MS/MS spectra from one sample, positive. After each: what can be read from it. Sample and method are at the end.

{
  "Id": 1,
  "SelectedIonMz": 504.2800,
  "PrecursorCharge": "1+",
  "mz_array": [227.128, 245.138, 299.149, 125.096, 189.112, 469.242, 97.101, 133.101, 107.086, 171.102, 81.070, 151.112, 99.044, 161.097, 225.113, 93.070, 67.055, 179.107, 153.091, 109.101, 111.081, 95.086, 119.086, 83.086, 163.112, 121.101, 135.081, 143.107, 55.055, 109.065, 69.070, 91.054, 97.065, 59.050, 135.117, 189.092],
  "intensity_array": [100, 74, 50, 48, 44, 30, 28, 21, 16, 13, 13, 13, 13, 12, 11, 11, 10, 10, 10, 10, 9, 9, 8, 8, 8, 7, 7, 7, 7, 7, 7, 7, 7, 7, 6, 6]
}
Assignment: Losses from the precursor: H2O + NH3 to 469.242. Tentative formulas, best first: C24H42NO10+ (score 0.79, explains 100%). If right, neutral C24H38O10, [M+NH4]+. If C24H42NO10+: peaks explained: 469.242 C24H37O9+, 299.149 C15H23O6+, 245.138 C12H21O5+, 227.128 C12H19O4+, 225.113 C12H17O4+, 189.112 C9H17O4+, 189.092 C12H13O2+, 179.107 C11H15O2+, 171.102 C9H15O3+, 163.112 C11H15O+, 161.097 C11H13O+, 153.091 C9H13O2+, 151.112 C10H15O+, 143.107 C8H15O2+, 135.117 C10H15+, 135.081 C9H11O+, 119.086 C9H11+, 111.081 C7H11O+, 109.101 C8H13+, 109.065 C7H9O+, 107.086 C8H11+, 99.044 C5H7O2+, 97.101 C7H13+, 97.065 C6H9O+, 95.086 C7H11+, 93.070 C7H9+, 91.054 C7H7+, 83.086 C6H11+, 81.070 C6H9+, 69.070 C5H9+, 67.055 C5H7+, 59.050 C3H7O+, 55.055 C4H7+. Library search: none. tR 251 s.

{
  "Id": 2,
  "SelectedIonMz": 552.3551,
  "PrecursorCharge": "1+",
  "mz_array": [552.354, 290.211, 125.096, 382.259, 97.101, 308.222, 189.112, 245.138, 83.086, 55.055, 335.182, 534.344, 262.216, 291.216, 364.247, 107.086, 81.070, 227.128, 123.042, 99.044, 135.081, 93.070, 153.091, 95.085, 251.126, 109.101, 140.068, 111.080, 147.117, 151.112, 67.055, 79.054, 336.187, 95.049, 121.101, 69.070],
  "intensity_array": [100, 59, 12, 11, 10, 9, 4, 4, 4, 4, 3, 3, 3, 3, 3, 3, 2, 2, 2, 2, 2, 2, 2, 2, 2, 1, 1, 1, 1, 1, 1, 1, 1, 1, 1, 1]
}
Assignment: Tentative formulas, best first: C30H50NO8+ (score 0.79, explains 93%). If C30H50NO8+: fragments: 534.344 C30H48NO7+, 382.259 C21H36NO5+, 364.247 C21H34NO4+, 308.222 C18H30NO3+, 290.211 C18H28NO2+, 262.216 C17H28NO+, 245.138 C12H21O5+, 227.128 C12H19O4+, 189.112 C9H17O4+, 107.086 C8H11+, 97.101 C7H13+, 83.086 C6H11+, 81.070 C6H9+, 55.055 C4H7+. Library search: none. tR 252 s.

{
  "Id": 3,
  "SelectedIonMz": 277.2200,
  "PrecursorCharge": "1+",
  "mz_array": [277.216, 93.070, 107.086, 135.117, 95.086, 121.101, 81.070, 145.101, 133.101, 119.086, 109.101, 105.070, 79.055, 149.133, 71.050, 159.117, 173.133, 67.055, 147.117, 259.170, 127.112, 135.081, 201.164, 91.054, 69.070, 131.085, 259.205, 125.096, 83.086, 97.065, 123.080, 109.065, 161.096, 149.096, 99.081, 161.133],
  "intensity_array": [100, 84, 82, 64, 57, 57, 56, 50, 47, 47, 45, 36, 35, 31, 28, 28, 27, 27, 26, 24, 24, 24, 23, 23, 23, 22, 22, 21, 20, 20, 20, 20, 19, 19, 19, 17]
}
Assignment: Fragments with one fitting formula: 71.050 C4H7O+, 69.070 C5H9+, 67.055 C5H7+. Tentative formulas, best first: C15H33O2S+ (score 0.12, explains 88%). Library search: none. tR 252 s.

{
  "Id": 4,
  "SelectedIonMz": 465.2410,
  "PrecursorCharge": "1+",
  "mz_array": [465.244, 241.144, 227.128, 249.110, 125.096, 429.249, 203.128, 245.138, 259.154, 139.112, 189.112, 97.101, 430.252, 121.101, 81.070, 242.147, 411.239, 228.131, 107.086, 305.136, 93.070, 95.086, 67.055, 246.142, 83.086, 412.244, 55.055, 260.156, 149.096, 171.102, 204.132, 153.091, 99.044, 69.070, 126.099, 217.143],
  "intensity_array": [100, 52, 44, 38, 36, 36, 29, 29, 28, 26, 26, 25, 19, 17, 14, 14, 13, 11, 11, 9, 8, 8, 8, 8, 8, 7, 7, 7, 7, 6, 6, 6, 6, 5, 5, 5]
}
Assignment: Fragments with one fitting formula: 171.102 C9H15O3+, 107.086 C8H11+, 99.044 C5H7O2+, 97.101 C7H13+, 95.086 C7H11+, 93.070 C7H9+, 83.086 C6H11+, 81.070 C6H9+, 69.070 C5H9+, 67.055 C5H7+, 55.055 C4H7+. No confident formula. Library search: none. tR 253 s.

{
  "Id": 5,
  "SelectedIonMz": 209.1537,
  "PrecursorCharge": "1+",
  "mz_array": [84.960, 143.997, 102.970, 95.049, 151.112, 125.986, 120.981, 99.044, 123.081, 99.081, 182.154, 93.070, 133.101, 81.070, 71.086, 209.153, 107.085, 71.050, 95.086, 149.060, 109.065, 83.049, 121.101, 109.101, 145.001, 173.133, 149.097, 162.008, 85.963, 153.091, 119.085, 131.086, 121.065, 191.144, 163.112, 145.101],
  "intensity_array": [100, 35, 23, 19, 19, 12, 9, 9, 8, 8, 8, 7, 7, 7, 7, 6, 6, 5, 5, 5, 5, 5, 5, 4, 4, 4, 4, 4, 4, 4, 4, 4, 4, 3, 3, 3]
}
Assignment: Composition C13H21O2+; not identified further. This scan alone may not settle the call. Some main peaks are unassigned, so the spectrum may be mixed. tR 253 s.

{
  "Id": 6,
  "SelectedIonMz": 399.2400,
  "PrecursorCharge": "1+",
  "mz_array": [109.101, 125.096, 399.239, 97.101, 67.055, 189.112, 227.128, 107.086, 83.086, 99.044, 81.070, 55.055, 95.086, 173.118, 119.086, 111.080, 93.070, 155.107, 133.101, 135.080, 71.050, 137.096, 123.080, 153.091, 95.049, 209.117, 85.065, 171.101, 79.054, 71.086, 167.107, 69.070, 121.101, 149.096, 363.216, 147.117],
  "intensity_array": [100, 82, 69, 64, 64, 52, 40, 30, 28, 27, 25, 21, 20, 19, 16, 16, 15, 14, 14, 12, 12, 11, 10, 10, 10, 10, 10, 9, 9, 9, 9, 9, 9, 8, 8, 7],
  "assignment": ["C8H13+", "", "C21H35O7+ precursor", "C7H13+", "C5H7+", "C9H17O4+", "C12H19O4+", "C8H11+", "C6H11+", "C5H7O2+", "C6H9+", "C4H7+", "C7H11+", "C9H17O3+", "C9H11+", "C7H11O+", "C7H9+", "C9H15O2+", "", "C9H11O+", "C4H7O+", "C9H13O+", "", "C9H13O2+", "C6H7O+", "C12H17O3+", "C5H9O+", "C9H15O3+", "C6H7+", "C5H11+", "C10H15O2+", "C5H9+", "", "C10H13O+", "C21H31O5+", "C11H15+"]
}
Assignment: C21H35O7+; most likely C21H34O7 as [M+H]+. No structure assigned. tR 254 s.

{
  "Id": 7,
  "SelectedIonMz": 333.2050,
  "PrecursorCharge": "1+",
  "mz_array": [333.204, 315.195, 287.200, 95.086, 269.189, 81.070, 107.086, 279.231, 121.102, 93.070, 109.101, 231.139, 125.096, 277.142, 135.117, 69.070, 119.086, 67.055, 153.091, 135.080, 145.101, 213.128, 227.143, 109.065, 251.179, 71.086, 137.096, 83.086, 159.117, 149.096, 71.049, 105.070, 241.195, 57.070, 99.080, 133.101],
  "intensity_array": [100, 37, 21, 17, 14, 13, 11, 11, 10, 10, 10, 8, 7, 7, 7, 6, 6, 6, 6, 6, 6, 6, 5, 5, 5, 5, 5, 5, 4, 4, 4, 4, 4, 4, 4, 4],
  "assignment": ["C18H30NaO4+ precursor", "", "", "C7H11+", "C17H26NaO+", "C6H9+", "C8H11+", "", "", "C7H9+", "C8H13+", "C15H19O2+", "", "C14H22NaO4+", "C10H15+", "C5H9+", "C9H11+", "C5H7+", "C9H13O2+", "C9H11O+", "C11H13+", "C15H17O+", "C16H19O+", "C7H9O+", "", "C5H11+", "C9H13O+", "C6H11+", "C12H15+", "C10H13O+", "C4H7O+", "C8H9+", "C18H25+", "C4H9+", "C6H11O+", ""]
}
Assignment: Best ion formula, uncertain: C18H30NaO4+. This ion alone may not settle the call. tR 254 s.

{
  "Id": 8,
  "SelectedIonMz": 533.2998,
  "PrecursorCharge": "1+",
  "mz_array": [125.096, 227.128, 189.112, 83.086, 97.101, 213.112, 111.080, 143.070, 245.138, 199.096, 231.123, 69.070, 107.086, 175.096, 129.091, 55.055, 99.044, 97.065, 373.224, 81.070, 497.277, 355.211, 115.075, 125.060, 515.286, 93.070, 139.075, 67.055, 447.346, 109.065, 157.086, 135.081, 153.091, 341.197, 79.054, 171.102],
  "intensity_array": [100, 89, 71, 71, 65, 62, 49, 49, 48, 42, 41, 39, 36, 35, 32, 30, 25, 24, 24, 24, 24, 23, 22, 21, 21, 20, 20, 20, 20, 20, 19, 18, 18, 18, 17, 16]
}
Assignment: Losses from the precursor: 2 H2O to 497.277. Fragments with one fitting formula: 171.102 C9H15O3+, 143.070 C7H11O3+, 107.086 C8H11+, 99.044 C5H7O2+, 97.101 C7H13+, 97.065 C6H9O+, 93.070 C7H9+, 83.086 C6H11+, 81.070 C6H9+, 79.054 C6H7+, 69.070 C5H9+, 67.055 C5H7+, 55.055 C4H7+. Tentative formulas, best first: C32H41N2O5+ (score 0.22, explains 100%). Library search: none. tR 255 s.

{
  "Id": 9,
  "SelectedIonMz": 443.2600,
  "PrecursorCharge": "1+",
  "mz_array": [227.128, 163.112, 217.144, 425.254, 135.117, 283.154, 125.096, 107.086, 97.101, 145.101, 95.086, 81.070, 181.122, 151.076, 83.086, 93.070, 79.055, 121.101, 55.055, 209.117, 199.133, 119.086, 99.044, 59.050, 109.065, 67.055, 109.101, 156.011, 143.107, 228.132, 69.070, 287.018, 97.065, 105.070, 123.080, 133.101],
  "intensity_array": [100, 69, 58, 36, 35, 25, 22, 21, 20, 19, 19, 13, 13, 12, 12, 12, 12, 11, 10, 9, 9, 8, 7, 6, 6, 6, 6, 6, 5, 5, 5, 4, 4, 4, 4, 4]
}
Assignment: Fragments with one fitting formula: 163.112 C11H15O+, 145.101 C11H13+, 135.117 C10H15+, 119.086 C9H11+, 109.101 C8H13+, 109.065 C7H9O+, 107.086 C8H11+, 99.044 C5H7O2+, 97.101 C7H13+, 95.086 C7H11+, 93.070 C7H9+, 83.086 C6H11+, 81.070 C6H9+, 79.055 C6H7+, 67.055 C5H7+, 59.050 C3H7O+, 55.055 C4H7+. No confident formula. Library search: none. tR 255 s.

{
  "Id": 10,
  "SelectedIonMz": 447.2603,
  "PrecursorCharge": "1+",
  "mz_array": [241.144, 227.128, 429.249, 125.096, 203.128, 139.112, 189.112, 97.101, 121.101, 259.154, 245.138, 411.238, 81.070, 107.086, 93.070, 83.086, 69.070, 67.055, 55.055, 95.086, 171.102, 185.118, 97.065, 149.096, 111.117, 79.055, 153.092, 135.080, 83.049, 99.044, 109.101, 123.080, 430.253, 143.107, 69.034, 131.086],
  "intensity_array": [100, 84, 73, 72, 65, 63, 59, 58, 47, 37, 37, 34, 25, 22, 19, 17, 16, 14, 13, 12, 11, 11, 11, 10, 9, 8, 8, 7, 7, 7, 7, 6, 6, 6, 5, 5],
  "assignment": ["C13H21O4+", "C12H19O4+", "C22H37O8+", "", "C10H19O4+", "C9H15O+", "C9H17O4+", "C7H13+", "", "C13H23O5+", "C12H21O5+", "C22H35O7+", "C6H9+", "C8H11+", "C7H9+", "C6H11+", "C5H9+", "C5H7+", "C4H7+", "C7H11+", "C9H15O3+", "C10H17O3+", "C6H9O+", "C10H13O+", "C8H15+", "C6H7+", "C9H13O2+", "C9H11O+", "C5H7O+", "C5H7O2+", "C8H13+", "", "", "C8H15O2+", "C4H5O+", "C10H11+"]
}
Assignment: Best ion formula, uncertain: C22H39O9+. tR 255 s.

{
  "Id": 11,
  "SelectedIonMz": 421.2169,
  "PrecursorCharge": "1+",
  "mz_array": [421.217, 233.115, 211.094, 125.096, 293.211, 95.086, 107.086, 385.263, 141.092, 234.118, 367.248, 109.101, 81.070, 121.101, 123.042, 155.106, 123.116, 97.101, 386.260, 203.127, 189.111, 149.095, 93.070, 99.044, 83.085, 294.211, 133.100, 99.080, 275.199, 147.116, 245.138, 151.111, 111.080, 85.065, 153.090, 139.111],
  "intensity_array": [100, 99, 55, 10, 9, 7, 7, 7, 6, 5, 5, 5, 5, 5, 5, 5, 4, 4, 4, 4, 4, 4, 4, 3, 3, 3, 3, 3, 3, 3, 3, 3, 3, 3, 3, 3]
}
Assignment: Fragments with one fitting formula: 141.092 C8H13O2+, 109.101 C8H13+, 107.086 C8H11+, 95.086 C7H11+, 81.070 C6H9+. No confident formula. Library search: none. tR 255 s.

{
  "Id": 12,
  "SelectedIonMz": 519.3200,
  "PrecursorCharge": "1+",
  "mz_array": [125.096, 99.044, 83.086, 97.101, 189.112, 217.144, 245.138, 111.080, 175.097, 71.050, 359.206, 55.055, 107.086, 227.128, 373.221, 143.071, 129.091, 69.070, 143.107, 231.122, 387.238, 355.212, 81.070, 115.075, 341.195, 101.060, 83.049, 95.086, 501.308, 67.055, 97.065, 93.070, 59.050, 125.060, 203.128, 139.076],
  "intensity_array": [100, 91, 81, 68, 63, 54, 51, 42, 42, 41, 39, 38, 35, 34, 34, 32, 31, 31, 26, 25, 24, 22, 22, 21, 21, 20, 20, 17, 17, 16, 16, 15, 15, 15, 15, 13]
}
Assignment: Tentative formulas, best first: C25H48N2O7P+ (score 0.64, explains 100%). If right, neutral C25H47N2O7P, [M+H]+. If C25H48N2O7P+: fragment formulas: 501.308 C25H46N2O6P+, 227.128 C12H19O4+, 217.144 C11H21O4+, 203.128 C10H19O4+, 189.112 C9H17O4+, 175.097 C8H15O4+, 143.107 C8H15O2+, 143.071 C7H11O3+, 139.076 C8H11O2+, 129.091 C7H13O2+, 125.060 C7H9O2+, 115.075 C6H11O2+, 111.080 C7H11O+, 107.086 C8H11+, 101.060 C5H9O2+, 99.044 C5H7O2+, 97.101 C7H13+, 97.065 C6H9O+, 95.086 C7H11+, 93.070 C7H9+, 83.086 C6H11+, 83.049 C5H7O+, 81.070 C6H9+, 71.050 C4H7O+, 69.070 C5H9+, 67.055 C5H7+, 59.050 C3H7O+, 55.055 C4H7+. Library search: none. tR 256 s.

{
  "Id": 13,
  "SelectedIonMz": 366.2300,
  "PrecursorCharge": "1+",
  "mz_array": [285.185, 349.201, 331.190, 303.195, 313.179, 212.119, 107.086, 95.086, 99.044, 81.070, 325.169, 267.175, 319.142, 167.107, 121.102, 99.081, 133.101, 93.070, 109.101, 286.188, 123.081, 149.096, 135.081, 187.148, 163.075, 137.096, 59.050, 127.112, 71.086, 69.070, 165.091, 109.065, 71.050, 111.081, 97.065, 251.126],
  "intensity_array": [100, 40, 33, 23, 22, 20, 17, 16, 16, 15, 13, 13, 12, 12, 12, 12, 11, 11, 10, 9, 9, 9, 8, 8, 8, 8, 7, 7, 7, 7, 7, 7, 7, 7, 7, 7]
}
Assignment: Fragments with one fitting formula: 149.096 C10H13O+, 135.081 C9H11O+, 109.101 C8H13+, 107.086 C8H11+, 97.065 C6H9O+, 95.086 C7H11+, 93.070 C7H9+, 81.070 C6H9+, 71.086 C5H11+, 71.050 C4H7O+, 69.070 C5H9+, 59.050 C3H7O+. No confident formula. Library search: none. tR 257 s.

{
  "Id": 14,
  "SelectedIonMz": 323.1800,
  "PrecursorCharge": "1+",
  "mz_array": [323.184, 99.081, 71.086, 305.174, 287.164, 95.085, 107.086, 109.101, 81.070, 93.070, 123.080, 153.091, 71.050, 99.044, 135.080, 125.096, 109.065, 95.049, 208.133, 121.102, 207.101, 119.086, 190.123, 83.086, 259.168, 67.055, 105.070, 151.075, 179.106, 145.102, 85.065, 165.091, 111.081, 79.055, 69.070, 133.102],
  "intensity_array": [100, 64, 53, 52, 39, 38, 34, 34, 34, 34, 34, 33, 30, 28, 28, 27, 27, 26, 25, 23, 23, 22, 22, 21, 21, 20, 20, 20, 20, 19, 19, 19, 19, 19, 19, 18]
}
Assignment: Fragments with one fitting formula: 145.102 C11H13+, 119.086 C9H11+, 111.081 C7H11O+, 109.101 C8H13+, 109.065 C7H9O+, 107.086 C8H11+, 105.070 C8H9+, 99.044 C5H7O2+, 95.085 C7H11+, 95.049 C6H7O+, 93.070 C7H9+, 85.065 C5H9O+, 83.086 C6H11+, 81.070 C6H9+, 79.055 C6H7+, 71.086 C5H11+, 71.050 C4H7O+, 69.070 C5H9+, 67.055 C5H7+. No confident formula. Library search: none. tR 257 s.

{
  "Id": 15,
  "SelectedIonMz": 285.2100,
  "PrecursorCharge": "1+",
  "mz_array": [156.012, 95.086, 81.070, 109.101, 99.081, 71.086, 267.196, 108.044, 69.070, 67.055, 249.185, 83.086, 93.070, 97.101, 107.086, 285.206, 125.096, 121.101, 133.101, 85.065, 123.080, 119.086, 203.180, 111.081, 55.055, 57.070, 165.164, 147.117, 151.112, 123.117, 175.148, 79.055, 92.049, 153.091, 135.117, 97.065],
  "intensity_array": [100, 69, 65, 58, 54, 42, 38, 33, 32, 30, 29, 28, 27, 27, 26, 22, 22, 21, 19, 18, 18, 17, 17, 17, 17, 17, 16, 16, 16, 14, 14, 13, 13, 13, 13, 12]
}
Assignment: Fragments with one fitting formula: 165.164 C12H21+, 135.117 C10H15+, 123.117 C9H15+, 109.101 C8H13+, 107.086 C8H11+, 97.101 C7H13+, 95.086 C7H11+, 93.070 C7H9+, 85.065 C5H9O+, 83.086 C6H11+, 81.070 C6H9+, 79.055 C6H7+, 71.086 C5H11+, 69.070 C5H9+, 67.055 C5H7+, 57.070 C4H9+, 55.055 C4H7+. No confident formula. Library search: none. tR 257 s.

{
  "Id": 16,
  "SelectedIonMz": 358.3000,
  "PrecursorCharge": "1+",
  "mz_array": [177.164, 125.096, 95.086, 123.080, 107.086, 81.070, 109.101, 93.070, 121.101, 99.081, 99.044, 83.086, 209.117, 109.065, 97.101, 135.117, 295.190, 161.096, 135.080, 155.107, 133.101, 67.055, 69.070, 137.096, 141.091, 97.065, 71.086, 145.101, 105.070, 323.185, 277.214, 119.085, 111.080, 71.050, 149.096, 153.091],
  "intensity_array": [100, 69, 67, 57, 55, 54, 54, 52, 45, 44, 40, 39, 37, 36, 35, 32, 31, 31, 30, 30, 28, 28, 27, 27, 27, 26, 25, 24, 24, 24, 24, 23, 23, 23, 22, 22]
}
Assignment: Fragments with one fitting formula: 149.096 C10H13O+, 145.101 C11H13+, 135.117 C10H15+, 119.085 C9H11+, 109.101 C8H13+, 107.086 C8H11+, 105.070 C8H9+, 99.044 C5H7O2+, 97.101 C7H13+, 97.065 C6H9O+, 95.086 C7H11+, 93.070 C7H9+, 83.086 C6H11+, 81.070 C6H9+, 71.086 C5H11+, 71.050 C4H7O+, 69.070 C5H9+, 67.055 C5H7+. No confident formula. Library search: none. tR 258 s.

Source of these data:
Organism or sample type: Homo sapiens
MS platform: Q Exactive
Preparation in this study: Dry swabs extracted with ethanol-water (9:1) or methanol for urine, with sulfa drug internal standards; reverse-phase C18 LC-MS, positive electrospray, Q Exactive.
Material: arm skin
Method: C18 positive ESI, Q Exactive
Extract: ethanol-water (9:1)
Clinical group: healthy
Dataset: Amerindians UrbanizationGradient
